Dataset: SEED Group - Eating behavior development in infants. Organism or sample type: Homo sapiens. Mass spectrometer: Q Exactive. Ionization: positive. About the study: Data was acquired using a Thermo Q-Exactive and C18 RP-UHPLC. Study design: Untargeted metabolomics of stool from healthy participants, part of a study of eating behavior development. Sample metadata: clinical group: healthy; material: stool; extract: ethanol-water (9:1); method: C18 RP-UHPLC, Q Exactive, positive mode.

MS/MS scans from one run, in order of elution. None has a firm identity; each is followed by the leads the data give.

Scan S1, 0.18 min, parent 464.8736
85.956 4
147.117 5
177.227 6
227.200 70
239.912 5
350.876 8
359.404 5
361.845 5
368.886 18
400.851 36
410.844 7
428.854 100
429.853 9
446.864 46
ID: Reads as inorganic or metal-containing ion. (p = 0.80)

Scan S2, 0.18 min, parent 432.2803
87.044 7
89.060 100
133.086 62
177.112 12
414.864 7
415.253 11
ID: Main product ions: 177.112 C8H17O4+, 89.060 C4H9O2+. Likely Nonaethylene glycol, OCCOCCOCCOCCOCCOCCOCCOCCOCCO (C18H38O10, [M+NH4]+). Likely class: Organooxygen compounds. (p = 0.87).
Chance of each structure for C18H38O10 [M+NH4]+: Nonaethylene glycol, OCCOCCOCCOCCOCCOCCOCCOCCOCCO: 87%; other: 13%

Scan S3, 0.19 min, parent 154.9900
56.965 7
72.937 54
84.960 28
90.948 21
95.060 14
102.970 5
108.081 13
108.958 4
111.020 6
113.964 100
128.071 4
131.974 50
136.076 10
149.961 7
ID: Reads as inorganic or metal-containing ion. (p = 0.80)

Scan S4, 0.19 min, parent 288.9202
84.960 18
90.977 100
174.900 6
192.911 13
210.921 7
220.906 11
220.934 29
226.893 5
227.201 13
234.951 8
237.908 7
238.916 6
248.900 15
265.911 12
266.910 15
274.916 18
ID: Reads as inorganic or metal-containing ion. (p = 0.80)

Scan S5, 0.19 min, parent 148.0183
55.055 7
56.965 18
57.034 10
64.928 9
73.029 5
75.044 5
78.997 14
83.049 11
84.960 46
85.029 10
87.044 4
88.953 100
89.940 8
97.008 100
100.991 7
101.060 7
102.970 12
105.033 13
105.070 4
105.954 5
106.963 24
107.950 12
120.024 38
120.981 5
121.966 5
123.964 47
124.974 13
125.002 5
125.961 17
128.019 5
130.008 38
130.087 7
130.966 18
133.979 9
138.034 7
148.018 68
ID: Precursor loses H2O to 130.008, CO to 120.024. By mass alone: 85.029 C4H5O2+, 83.049 C5H7O+, 75.044 C3H7O2+, 57.034 C3H5O+, 55.055 C4H7+.

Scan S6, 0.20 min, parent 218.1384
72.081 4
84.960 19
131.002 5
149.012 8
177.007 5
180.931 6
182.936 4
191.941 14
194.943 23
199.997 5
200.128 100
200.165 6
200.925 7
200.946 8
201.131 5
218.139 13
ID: Fragment formulas: 200.128 C10H18NO3+, 72.081 C4H10N+. Tentative composition C10H20NO4+. (p = 0.86)

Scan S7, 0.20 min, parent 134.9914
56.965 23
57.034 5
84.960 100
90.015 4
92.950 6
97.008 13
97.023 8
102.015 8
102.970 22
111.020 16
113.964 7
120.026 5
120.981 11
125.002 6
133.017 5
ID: Reads as inorganic or metal-containing ion. This scan alone may not settle the call. (p = 0.78)

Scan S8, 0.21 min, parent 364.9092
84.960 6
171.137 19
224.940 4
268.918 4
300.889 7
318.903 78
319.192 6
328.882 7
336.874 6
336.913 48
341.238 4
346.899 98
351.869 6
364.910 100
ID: Reads as inorganic or metal-containing ion. (p = 0.80)

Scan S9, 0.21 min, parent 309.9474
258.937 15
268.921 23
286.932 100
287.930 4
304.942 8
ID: Reads as inorganic or metal-containing ion. (p = 0.80)

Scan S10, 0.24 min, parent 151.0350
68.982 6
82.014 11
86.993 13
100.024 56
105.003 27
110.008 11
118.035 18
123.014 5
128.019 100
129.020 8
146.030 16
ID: Likely magnesium adduct ion: MgC5H7N2O2+. (p = 0.79)

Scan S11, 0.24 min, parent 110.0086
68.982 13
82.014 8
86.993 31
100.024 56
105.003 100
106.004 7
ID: Likely magnesium adduct ion: MgC3H4NO2+. (p = 0.96)

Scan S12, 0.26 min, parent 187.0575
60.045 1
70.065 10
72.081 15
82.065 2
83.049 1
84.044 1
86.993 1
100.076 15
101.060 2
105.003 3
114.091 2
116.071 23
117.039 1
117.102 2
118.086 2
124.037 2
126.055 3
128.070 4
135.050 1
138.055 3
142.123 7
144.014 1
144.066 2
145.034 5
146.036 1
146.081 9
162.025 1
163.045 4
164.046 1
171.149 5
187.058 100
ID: By mass alone: 101.060 C5H9O2+, 84.044 C4H6NO+, 82.065 C5H8N+.

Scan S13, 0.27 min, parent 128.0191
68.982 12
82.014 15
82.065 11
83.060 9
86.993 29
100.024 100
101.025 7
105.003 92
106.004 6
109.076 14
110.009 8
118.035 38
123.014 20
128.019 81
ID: Likely magnesium adduct ion: MgC3H6NO3+. (p = 0.73)

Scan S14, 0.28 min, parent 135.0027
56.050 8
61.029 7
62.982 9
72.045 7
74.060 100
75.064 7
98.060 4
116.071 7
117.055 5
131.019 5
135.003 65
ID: Unknown.

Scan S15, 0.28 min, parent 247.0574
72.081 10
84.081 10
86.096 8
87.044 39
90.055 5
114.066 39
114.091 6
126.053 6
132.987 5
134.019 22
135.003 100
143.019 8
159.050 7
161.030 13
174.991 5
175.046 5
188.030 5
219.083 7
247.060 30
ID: By mass alone: 114.066 C4H8N3O+, 87.044 C4H7O2+, 86.096 C5H12N+, 84.081 C5H10N+, 72.081 C4H10N+.

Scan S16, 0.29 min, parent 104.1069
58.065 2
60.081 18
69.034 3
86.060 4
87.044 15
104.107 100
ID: Peaks explained: 60.081 C3H10N+, 58.065 C3H8N+. [M]+ of C5H14NO: Choline, C[N+](C)(C)CCO.
